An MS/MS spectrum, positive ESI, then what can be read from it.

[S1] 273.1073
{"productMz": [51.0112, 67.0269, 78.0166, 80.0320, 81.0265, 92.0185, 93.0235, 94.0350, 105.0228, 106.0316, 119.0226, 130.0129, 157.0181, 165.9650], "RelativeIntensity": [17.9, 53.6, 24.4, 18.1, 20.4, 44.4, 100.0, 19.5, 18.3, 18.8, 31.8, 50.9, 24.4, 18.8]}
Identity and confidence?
Not annotated. Observed at 0.9 min.

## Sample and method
Organism: Antarctic bacteria
Instrument: Agilent QTOF
Study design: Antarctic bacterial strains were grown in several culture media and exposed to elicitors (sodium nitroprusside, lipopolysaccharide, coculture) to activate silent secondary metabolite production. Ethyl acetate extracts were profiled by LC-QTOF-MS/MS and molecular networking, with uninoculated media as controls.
Sample: medium: IMA
Data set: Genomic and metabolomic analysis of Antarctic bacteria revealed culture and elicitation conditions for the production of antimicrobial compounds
Tags: Metabolome, Antarctic, Bacteria
